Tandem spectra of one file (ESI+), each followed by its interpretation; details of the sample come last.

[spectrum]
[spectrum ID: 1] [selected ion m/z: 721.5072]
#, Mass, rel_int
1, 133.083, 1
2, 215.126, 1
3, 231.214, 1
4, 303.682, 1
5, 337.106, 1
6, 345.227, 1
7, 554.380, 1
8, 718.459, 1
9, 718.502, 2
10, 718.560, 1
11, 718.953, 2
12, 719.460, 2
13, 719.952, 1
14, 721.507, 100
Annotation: Ion formula probably C36H74NaO12+. Another ion of the same compound would help confirm this. RT 316 s.

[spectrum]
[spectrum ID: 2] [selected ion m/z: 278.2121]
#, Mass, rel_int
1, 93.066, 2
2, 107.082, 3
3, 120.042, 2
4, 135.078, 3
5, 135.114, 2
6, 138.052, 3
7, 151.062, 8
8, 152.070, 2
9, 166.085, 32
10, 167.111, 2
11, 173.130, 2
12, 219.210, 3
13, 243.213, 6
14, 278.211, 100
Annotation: [M+H]+ of C17H27NO2; best candidate, uncertain: 2-Ethylhexyl 4-(dimethylamino)benzoate, CCCCC(CC)COC(=O)c1ccc(N(C)C)cc1. (p = 0.58). RT 314 s.
Fragment ions: 152.070 = C8H10NO2+ (C9H18 lost); 166.085 = C9H12NO2+ (C8H16 lost); 173.130 = C13H17+ (C4H11NO2 lost); 219.210 = C16H27+ (CHNO2 lost); 278.211 = C17H28NO2+ precursor
Chance of each structure for C17H27NO2 [M+H]+: 2-Ethylhexyl 4-(dimethylamino)benzoate, CCCCC(CC)COC(=O)c1ccc(N(C)C)cc1 58%; Terbucarb, CNC(=O)Oc1c(C(C)(C)C)cc(C)cc1C(C)(C)C 11%; other 31%

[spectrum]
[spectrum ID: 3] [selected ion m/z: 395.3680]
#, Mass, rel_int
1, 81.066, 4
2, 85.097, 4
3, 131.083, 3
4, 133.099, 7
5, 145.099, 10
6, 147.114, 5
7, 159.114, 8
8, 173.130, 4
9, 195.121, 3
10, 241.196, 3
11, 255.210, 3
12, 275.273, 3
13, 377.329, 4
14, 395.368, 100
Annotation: Ion formula probably C29H47+. A better scan would help confirm this. RT 309 s.

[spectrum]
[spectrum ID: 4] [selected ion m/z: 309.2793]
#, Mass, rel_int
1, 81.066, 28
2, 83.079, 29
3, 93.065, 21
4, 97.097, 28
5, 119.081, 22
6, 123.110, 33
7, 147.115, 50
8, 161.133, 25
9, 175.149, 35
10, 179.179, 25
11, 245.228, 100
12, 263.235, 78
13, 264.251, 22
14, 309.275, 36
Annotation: Likely the lipid FA 18:2 ethyl ester (C20H36O2, [M+H]+). Much of the strong signal is not assigned to this ion. RT 317 s.

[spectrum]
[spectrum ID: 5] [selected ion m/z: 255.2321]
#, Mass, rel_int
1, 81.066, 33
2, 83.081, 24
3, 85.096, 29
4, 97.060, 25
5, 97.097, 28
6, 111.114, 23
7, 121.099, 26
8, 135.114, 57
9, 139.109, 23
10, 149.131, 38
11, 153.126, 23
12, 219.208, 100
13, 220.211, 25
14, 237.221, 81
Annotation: The ion is C16H31O2+. A better scan would help confirm this. Much of the strong signal is not assigned to this ion. RT 312 s.

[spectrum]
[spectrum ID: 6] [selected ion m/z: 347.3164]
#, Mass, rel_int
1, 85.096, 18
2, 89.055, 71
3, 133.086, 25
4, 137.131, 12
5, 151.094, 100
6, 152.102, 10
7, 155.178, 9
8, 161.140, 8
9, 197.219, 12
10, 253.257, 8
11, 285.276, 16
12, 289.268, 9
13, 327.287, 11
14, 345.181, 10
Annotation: Ion C20H43O4+, likely [M+H]+ of C20H42O4; structure open. RT 321 s.

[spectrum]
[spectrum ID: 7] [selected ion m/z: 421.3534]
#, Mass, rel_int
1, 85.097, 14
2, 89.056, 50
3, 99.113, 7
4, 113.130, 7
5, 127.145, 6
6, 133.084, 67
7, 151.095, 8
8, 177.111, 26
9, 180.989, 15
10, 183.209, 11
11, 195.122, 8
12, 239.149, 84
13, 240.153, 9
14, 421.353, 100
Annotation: Ion C23H49O6+, likely [M+H]+ of C23H48O6; structure open. A better scan would help confirm this. (p = 0.86). RT 300 s.
Fragment ions: 113.130 = C8H17+; 151.095 = C6H15O4+; 183.209 = C13H27+; 195.122 = C8H19O5+; 239.149 = C10H23O6+ (C13H26 lost); 421.353 = C23H49O6+ precursor
Chance of each structure for C23H48O6 [M+H]+: 2-[2-[2-[2-(2-tridecoxyethoxy)ethoxy]ethoxy]ethoxy]ethanol, CCCCCCCCCCCCCOCCOCCOCCOCCOCCO 32%; CCCCCCCC(CCCCC)OCCOCCOCCOCCOCCO 4%; CCCCCCCCC(CCCC)OCCOCCOCCOCCOCCO 4%; other 60%

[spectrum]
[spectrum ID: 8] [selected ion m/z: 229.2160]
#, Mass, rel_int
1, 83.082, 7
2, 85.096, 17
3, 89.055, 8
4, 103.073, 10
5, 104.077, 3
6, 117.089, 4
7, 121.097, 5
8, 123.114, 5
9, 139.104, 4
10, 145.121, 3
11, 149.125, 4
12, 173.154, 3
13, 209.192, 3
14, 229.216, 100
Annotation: Precursor loses C4H8 to 173.154. By mass alone: 173.154 C10H21O2+. RT 307 s.

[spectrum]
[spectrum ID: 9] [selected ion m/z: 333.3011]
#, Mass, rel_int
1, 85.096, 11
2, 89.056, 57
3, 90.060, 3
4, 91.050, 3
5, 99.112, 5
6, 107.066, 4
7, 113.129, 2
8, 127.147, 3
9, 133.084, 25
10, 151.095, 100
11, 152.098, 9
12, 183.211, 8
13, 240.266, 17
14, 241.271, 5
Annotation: [M+H]+ of C19H40O4; a weak lead is 2-[2-(2-tridecoxyethoxy)ethoxy]ethanol, CCCCCCCCCCCCCOCCOCCOCCO or something close to it. A better scan would help confirm this. (p = 0.60). RT 305 s.
Fragment ions: 151.095 = C6H15O4+ (C13H26 lost); 183.211 = C13H27+ (C6H14O4 lost)
Chance of each structure for C19H40O4 [M+H]+: 2-[2-(2-tridecoxyethoxy)ethoxy]ethanol, CCCCCCCCCCCCCOCCOCCOCCO 60%; other 40%

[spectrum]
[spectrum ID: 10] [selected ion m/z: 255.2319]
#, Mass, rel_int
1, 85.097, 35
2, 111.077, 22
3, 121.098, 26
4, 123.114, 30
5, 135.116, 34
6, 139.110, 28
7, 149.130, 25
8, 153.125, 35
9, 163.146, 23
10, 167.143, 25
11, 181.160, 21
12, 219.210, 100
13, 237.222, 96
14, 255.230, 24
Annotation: The ion is C16H31O2+. A better scan would help confirm this. Much of the strong signal is not assigned to this ion. RT 312 s.

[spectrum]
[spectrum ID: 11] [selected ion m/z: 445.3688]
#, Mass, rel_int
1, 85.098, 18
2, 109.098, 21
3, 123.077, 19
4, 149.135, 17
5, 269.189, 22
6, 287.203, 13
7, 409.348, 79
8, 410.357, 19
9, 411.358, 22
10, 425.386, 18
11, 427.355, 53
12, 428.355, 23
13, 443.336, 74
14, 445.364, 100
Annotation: Ion formula probably C29H49O3+. RT 336 s.

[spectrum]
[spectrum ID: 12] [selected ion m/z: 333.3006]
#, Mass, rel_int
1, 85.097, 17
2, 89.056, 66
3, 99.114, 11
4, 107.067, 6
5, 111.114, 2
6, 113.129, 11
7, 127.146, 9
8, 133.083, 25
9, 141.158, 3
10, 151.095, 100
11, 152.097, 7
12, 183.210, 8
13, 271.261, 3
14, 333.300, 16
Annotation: Ion formula probably C19H41O4+. A better scan would help confirm this. Much of the strong signal is not assigned to this ion. RT 301 s.

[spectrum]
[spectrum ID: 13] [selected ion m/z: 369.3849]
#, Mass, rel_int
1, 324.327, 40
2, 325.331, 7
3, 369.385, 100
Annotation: [M+H]+ of C23H48N2O; a weak lead is Stearamidopropyl dimethylamine, CCCCCCCCCCCCCCCCCC(=O)NCCCN(C)C or something close to it. Class: Fatty Acyls. (p = 0.53). RT 329 s.
Fragment ions: 324.327 = C21H42NO+ (C2H7N lost); 369.385 = C23H49N2O+ precursor
Chance of each structure for C23H48N2O [M+H]+: Stearamidopropyl dimethylamine, CCCCCCCCCCCCCCCCCC(=O)NCCCN(C)C 48%; other 52%

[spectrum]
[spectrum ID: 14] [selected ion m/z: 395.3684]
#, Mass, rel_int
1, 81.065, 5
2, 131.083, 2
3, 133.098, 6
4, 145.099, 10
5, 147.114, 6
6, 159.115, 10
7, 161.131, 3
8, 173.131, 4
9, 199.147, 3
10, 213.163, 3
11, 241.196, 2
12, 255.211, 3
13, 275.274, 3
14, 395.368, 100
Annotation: Ion formula probably C29H47+. Class: Steroids and steroid derivatives. (p = 0.88). RT 313 s.
Fragment ions: 159.115 = C12H15+; 161.131 = C12H17+; 173.131 = C13H17+; 199.147 = C15H19+ (C14H28 lost); 213.163 = C16H21+ (C13H26 lost); 241.196 = C18H25+ (C11H22 lost); 255.211 = C19H27+ (C10H20 lost); 275.274 = C20H35+ (C9H12 lost); 395.368 = C29H47+ precursor
Chance of each structure: Ikshusterol, CCC(CCC(C)C1CCC2C3C(O)C=C4CC(O)CCC4(C)C3CCC12C)C(C)C as [M+H-2H2O]+ 19%; Stigmast-4-ene-3,6-diol, CCC(CCC(C)C1CCC2C3CC(O)C4=CC(O)CCC4(C)C3CCC12C)C(C)C as [M+H-2H2O]+ 4%; CCC(CCC(C)C1CCC2C3C=CC4=CC=CCC4(C)C3CCC12C)C(C)C as [M+H]+ 4%; other 73%

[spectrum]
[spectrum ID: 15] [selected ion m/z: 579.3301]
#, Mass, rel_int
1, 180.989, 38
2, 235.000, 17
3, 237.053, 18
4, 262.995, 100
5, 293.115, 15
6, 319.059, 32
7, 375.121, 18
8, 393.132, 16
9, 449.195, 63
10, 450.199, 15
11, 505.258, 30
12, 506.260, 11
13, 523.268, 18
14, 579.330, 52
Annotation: Ion formula probably C28H52O10P+. (p = 0.67). RT 320 s.
Fragment ions: 180.989 = C4H6O6P+; 393.132 = C16H26O9P+ (C12H26O lost); 449.195 = C20H34O9P+ (C8H18O lost); 505.258 = C24H42O9P+ (C4H10O lost); 523.268 = C24H44O10P+ (C4H8 lost); 579.330 = C28H52O10P+ precursor

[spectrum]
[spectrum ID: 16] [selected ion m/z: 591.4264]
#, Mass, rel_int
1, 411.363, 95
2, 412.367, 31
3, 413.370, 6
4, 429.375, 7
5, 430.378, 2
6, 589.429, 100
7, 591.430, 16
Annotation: Ion C35H59O7+, likely [M+H]+ of C35H58O7; structure open. RT 317 s.

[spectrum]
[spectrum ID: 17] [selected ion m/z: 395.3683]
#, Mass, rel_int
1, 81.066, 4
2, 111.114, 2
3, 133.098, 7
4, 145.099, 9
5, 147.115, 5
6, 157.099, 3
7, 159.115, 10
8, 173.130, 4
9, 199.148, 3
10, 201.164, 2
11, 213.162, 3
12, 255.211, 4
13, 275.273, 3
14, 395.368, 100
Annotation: Ion formula probably C29H47+. RT 310 s.

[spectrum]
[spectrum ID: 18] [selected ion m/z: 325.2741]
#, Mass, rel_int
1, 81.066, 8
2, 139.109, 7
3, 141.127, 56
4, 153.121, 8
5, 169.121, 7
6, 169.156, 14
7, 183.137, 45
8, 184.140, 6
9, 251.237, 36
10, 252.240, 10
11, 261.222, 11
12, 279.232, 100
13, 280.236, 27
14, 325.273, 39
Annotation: Tentatively the lipid FA 18:2;O ethyl ester (C20H36O3, [M+H]+). (p = 0.51). RT 324 s.
Fragment ions: 141.127 = C9H17O+ (C11H20O2 lost); 169.121 = C10H17O2+ (C10H20O lost); 169.156 = C11H21O+ (C9H16O2 lost); 183.137 = C11H19O2+ (C9H18O lost); 251.237 = C17H31O+ (C3H6O2 lost); 261.222 = C18H29O+ (C2H8O2 lost); 279.232 = C18H31O2+ (C2H6O lost); 325.273 = C20H37O3+ precursor

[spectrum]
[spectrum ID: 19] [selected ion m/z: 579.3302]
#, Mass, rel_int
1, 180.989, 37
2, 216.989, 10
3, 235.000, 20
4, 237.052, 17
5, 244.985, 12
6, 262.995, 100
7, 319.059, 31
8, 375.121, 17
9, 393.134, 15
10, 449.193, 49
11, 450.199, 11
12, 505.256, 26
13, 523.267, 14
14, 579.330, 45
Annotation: Ion formula probably C28H52O10P+. (p = 0.67). RT 319 s.
Fragment ions: 180.989 = C4H6O6P+; 216.989 = C7H6O6P+; 244.985 = C8H6O7P+; 449.193 = C20H34O9P+ (C8H18O lost); 505.256 = C24H42O9P+ (C4H10O lost); 523.267 = C24H44O10P+ (C4H8 lost); 579.330 = C28H52O10P+ precursor

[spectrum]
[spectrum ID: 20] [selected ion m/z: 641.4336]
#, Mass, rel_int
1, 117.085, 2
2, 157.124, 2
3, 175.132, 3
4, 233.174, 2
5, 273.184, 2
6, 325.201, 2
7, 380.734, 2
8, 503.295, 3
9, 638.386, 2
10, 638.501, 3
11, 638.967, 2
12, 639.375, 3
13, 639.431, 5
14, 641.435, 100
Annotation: Ion formula probably C39H61O7+. The call may need more than this one scan. RT 334 s.

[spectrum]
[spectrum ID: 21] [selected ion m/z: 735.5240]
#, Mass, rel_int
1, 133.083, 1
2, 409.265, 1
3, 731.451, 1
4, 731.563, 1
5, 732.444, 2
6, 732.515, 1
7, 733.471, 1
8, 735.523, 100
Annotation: Ion formula probably C37H76NaO12+. Another ion of the same compound would help confirm this. RT 326 s.

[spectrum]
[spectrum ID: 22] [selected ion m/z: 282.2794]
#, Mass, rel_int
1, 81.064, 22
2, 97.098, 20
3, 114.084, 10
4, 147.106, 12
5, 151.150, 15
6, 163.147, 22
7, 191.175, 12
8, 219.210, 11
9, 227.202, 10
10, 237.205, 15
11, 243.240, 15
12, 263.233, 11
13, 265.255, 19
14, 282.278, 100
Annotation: Ion formula probably C18H36NO+. Much of the strong signal is not assigned to this ion. RT 315 s.

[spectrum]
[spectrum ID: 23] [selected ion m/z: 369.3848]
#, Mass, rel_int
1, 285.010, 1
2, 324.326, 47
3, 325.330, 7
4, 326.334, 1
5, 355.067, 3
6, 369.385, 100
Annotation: [M+H]+ of C23H48N2O; a weak lead is Stearamidopropyl dimethylamine, CCCCCCCCCCCCCCCCCC(=O)NCCCN(C)C or something close to it. Class: Fatty Acyls. (p = 0.53). RT 327 s.
Fragment ions: 324.326 = C21H42NO+ (C2H7N lost); 369.385 = C23H49N2O+ precursor
Chance of each structure for C23H48N2O [M+H]+: Stearamidopropyl dimethylamine, CCCCCCCCCCCCCCCCCC(=O)NCCCN(C)C 48%; other 52%

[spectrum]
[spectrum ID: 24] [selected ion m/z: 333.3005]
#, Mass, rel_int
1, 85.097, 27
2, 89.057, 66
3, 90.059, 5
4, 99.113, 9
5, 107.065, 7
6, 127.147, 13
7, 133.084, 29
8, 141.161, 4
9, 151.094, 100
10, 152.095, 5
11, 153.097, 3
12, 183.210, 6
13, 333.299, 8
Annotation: Ion C19H41O4+, likely [M+H]+ of C19H40O4; structure open. A better scan would help confirm this. (p = 0.79). RT 302 s.
Fragment ions: 127.147 = C9H19+; 151.094 = C6H15O4+ (C13H26 lost); 183.210 = C13H27+ (C6H14O4 lost); 333.299 = C19H41O4+ precursor
Chance of each structure for C19H40O4 [M+H]+: 2-[2-(2-tridecoxyethoxy)ethoxy]ethanol, CCCCCCCCCCCCCOCCOCCOCCO 31%; other 69%

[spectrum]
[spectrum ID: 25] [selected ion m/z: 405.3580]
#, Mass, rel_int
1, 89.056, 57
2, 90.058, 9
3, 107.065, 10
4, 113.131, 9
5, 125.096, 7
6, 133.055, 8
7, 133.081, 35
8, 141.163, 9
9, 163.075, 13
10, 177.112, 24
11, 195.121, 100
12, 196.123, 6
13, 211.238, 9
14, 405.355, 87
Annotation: Ion C23H49O5+, likely [M+H]+ of C23H48O5; structure open. Class: Organooxygen compounds. A better scan would help confirm this. (p = 0.89). RT 333 s.
Fragment ions: 113.131 = C8H17+; 125.096 = C8H13O+; 141.163 = C10H21+; 195.121 = C8H19O5+; 405.355 = C23H49O5+ precursor
Chance of each structure for C23H48O5 [M+H]+: 2-[2-[2-(2-pentadecoxyethoxy)ethoxy]ethoxy]ethanol, CCCCCCCCCCCCCCCOCCOCCOCCOCCO 30%; other 70%

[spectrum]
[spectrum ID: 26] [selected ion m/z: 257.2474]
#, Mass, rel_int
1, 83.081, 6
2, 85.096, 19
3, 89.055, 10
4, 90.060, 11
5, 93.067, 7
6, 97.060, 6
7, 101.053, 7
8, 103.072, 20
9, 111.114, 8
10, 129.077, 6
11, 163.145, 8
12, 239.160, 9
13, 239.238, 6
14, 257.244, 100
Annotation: The ion is C16H33O2+. RT 328 s.

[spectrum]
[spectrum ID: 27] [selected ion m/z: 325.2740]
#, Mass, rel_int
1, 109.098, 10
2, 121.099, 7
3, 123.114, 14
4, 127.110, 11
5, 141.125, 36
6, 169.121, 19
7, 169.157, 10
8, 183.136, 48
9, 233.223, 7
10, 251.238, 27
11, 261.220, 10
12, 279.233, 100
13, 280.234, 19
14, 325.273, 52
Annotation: Tentatively the lipid FA 18:2;O ethyl ester (C20H36O3, [M+H]+). (p = 0.50). RT 323 s.
Fragment ions: 121.099 = C9H13+; 127.110 = C8H15O+ (C12H22O2 lost); 169.121 = C10H17O2+ (C10H20O lost); 169.157 = C11H21O+ (C9H16O2 lost); 183.136 = C11H19O2+ (C9H18O lost); 233.223 = C17H29+ (C3H8O3 lost); 251.238 = C17H31O+ (C3H6O2 lost); 261.220 = C18H29O+ (C2H8O2 lost); 279.233 = C18H31O2+ (C2H6O lost); 325.273 = C20H37O3+ precursor

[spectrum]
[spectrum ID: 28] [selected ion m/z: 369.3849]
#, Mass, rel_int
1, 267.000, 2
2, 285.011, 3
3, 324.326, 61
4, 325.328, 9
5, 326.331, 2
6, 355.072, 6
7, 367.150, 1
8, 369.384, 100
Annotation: Likely Stearamidopropyl dimethylamine, CCCCCCCCCCCCCCCCCC(=O)NCCCN(C)C or a close isomer (C23H48N2O, [M+H]+). Class: Fatty Acyls. A better scan would help confirm this. (p = 0.76). RT 327 s.
Fragment ions: 324.326 = C21H42NO+ (C2H7N lost); 369.384 = C23H49N2O+ precursor
Chance of each structure for C23H48N2O [M+H]+: Stearamidopropyl dimethylamine, CCCCCCCCCCCCCCCCCC(=O)NCCCN(C)C 76%; other 24%

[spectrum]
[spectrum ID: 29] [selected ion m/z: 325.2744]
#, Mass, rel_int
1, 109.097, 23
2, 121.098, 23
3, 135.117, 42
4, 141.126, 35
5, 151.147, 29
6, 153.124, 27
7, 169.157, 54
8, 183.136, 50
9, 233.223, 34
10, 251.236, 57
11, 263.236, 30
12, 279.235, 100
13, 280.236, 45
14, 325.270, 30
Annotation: Ion formula probably C20H37O3+. A better scan would help confirm this. (p = 0.89). RT 325 s.
Fragment ions: 135.117 = C10H15+ (C10H22O3 lost); 141.126 = C9H17O+ (C11H20O2 lost); 151.147 = C11H19+ (C9H18O3 lost); 169.157 = C11H21O+ (C9H16O2 lost); 183.136 = C11H19O2+ (C9H18O lost); 233.223 = C17H29+ (C3H8O3 lost); 251.236 = C17H31O+ (C3H6O2 lost); 263.236 = C18H31O+ (C2H6O2 lost); 325.270 = C20H37O3+ precursor

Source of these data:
Organism: Homo sapiens
Mass spectrometer: maXis
Study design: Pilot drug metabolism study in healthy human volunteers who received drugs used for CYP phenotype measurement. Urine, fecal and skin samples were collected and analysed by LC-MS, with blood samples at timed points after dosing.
Sample: clinical group: healthy; material: skin
Data set: DrugMetabolism
Repository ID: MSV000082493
